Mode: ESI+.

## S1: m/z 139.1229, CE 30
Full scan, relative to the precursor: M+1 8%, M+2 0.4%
MAJOR (> 10 %): 139.123 [precursor]
MINOR (≤ 10 %): 110.084 83.061 [C4H7N2+ loss of C4H8] 109.077 [C6H9N2+ loss of C2H6] 124.100
What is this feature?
Ion C8H15N2+, likely [M+H]+ of C8H14N2; structure open. RT = 295 s

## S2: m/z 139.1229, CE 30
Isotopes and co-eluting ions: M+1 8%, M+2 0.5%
MAJOR (> 10 %): 139.123 [precursor]
MINOR (≤ 10 %): 110.084 83.061 [C4H7N2+ loss of C4H8] 109.077 [C6H9N2+ loss of C2H6] 124.100 121.040
Best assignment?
Ion C8H15N2+, likely [M+H]+ of C8H14N2; structure open. RT = 285 s

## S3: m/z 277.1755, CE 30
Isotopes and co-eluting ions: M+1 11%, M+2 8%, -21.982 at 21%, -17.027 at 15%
MAJOR (> 10 %): 174.113 [C8H16NO3+] 277.178 [precursor] 100.076 [C5H10NO+] 157.050 130.087 [C6H12NO2+] 208.975 117.867 53.038
What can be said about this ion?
Ion formula probably C12H25N2O5+. This scan alone may not settle the call. RT = 299 s

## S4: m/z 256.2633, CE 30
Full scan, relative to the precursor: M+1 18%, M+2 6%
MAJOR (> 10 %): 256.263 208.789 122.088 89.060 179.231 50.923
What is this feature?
Ion formula probably C16H34NO+. Some main peaks are unassigned, so the spectrum may be mixed. RT = 298 s

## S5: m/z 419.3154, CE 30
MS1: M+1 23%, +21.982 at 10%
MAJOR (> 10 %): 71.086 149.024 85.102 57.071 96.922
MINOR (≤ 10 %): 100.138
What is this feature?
Formula candidates: C26H43O4+, score 0.90. If right, neutral C26H42O4, [M+H]+. If C26H43O4+: fragments: 149.024 C8H5O3+, 85.102 C6H13+, 71.086 C5H11+, 57.071 C4H9+. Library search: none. RT = 288 s

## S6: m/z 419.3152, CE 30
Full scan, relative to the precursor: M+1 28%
MAJOR (> 10 %): 71.086 [C5H11+] 149.023 [C8H5O3+] 328.759 83.977
Annotation?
Tentatively Diisononyl phthalate, CC(C)CCCCCCOC(=O)c1ccccc1C(=O)OCCCCCCC(C)C or a related isomer (C26H42O4, [M+H]+). RT = 297 s.
Candidates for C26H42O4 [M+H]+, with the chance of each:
- 0.34 Diisononyl phthalate, CC(C)CCCCCCOC(=O)c1ccccc1C(=O)OCCCCCCC(C)C
- 0.05 Octyl decyl phthalate, CCCCCCCCCCOC(=O)c1ccccc1C(=O)OCCCCCCCC
- 0.05 Dinonyl phthalate, CCCCCCCCCOC(=O)c1ccccc1C(=O)OCCCCCCCCC
- 0.05 bis(4,5-dimethylheptyl) benzene-1,2-dicarboxylate, CCC(C)C(C)CCCOC(=O)c1ccccc1C(=O)OCCCC(C)C(C)CC
- 0.51 not listed

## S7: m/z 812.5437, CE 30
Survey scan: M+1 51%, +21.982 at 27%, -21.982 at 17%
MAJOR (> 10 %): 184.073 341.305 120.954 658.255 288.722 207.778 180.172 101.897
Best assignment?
Ion formula probably C44H79NO10P+. Some main peaks are unassigned, so the spectrum may be mixed. RT = 289 s

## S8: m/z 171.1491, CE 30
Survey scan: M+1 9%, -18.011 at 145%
MAJOR (> 10 %): 171.149 [precursor] 89.072 [C3H9N2O+ loss of C6H10] 72.045 [C3H6NO+ loss of C6H13N] 83.086 [C6H11+ loss of C3H8N2O]
MINOR (≤ 10 %): 55.055 [C4H7+] 134.025 121.097 84.059
Which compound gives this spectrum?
Ion C9H19N2O+, likely [M+H]+ of C9H18N2O; structure open. RT = 298 s.
Candidates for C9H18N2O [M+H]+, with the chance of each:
- 0.28 3-Cyclohexyl-1,1-dimethylurea, CN(C)C(=O)NC1CCCCC1
- 0.72 not listed

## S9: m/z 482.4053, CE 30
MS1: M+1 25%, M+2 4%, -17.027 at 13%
MAJOR (> 10 %): 89.060 133.086 85.102 [C6H13+] 394.370 311.254 57.071 [C4H9+] 207.769 339.386
Annotation?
Ion C25H56NO7+, likely [M+NH4]+ of C25H52O7; structure open. Class: Organooxygen compounds. This scan alone may not settle the call. RT = 284 s.
Candidates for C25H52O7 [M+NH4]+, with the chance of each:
- 0.43 CCCCCCCCCCCCCOCCOCCOCCOCCOCCOCCO
- 0.57 not listed

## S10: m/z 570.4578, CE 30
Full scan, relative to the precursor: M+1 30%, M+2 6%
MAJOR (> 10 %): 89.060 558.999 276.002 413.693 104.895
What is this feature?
Ion formula C29H64NO9+; adduct and structure open. This scan alone may not settle the call. Some main peaks are unassigned, so the spectrum may be mixed. RT = 291 s

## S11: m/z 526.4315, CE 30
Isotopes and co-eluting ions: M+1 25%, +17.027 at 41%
MAJOR (> 10 %): 89.060 133.086 71.086 [C5H11+] 344.790 503.388 87.864
What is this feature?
Tentatively CCCCCCCCCCCCCOCCOCCOCCOCCOCCOCCOCCO or a related isomer (C27H56O8, [M+NH4]+). Class: Organooxygen compounds. This scan alone may not settle the call. RT = 284 s.
Candidates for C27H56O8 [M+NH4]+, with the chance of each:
- 0.63 CCCCCCCCCCCCCOCCOCCOCCOCCOCCOCCOCCO
- 0.03 CC(C)CCCCCCCCCCOCCOCCOCCOCCOCCOCCOCCO
- 0.34 not listed

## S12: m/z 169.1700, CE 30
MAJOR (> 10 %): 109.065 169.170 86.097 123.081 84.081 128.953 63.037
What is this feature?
Ion formula C10H21N2+; adduct and structure open. This scan alone may not settle the call. The spectrum may be mixed. RT = 300 s

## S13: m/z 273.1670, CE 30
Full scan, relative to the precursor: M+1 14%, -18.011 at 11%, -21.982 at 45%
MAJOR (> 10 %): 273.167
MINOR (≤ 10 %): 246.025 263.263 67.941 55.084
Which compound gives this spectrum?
Ion formula probably C12H26NaO5+. This ion alone may not settle the call. RT = 298 s

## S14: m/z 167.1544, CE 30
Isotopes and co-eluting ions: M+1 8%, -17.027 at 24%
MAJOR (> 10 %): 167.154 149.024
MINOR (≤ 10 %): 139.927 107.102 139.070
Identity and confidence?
Ion formula probably C10H19N2+. RT = 300 s

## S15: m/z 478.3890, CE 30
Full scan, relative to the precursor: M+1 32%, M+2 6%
MAJOR (> 10 %): 88.113 [C5H14N+] 102.128 [C6H16N+]
What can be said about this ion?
Ion formula probably C29H52NO4+. RT = 283 s

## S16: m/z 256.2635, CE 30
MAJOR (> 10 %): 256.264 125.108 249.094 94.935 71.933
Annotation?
Ion formula probably C16H34NO+. The spectrum may be mixed. RT = 289 s

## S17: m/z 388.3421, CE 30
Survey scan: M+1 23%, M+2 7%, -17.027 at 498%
MAJOR (> 10 %): 129.055 [C6H9O3+] 147.065 [C6H11O4+] 101.060 [C5H9O2+] 111.044 [C6H7O2+] 57.071 [C4H9+ (piece *CCCC)] 103.042 147.054 182.785
Identity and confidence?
Likely Di(2-ethylhexyl) adipate, CCCCC(CC)COC(=O)CCCCC(=O)OCC(CC)CCCC (C22H42O4, [M+NH4]+). RT = 286 s.
Candidates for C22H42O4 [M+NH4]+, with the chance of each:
- 0.90 Di(2-ethylhexyl) adipate, CCCCC(CC)COC(=O)CCCCC(=O)OCC(CC)CCCC
- 0.10 not listed

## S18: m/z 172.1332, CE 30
MAJOR (> 10 %): 112.076 [C6H10NO+ loss of C3H8O] 172.133 [precursor] 57.071 [C4H9+] 84.082 [C5H10N+ loss of C4H8O2] 59.991 139.965 89.072
What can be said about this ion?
Ion C9H18NO2+, likely [M+H]+ of C9H17NO2; structure open. The spectrum may be mixed. RT = 284 s

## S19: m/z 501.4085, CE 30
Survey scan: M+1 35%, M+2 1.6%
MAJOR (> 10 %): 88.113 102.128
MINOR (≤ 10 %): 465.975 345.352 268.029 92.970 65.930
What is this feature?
No formula scored well. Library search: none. RT = 285 s

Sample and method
Source: Homo sapiens
Mass spectrometer: Thermo Q Exactive Orbitrap
Run details: clinical group: maple syrup urine disease; method: reversed-phase C18, positive mode; extract: methanol; material: whole blood; chromatography: Reversed phase; Phenomenex Kinetex C18 (30 x 2.1mm,1.7um); disease state: MSUD
Study: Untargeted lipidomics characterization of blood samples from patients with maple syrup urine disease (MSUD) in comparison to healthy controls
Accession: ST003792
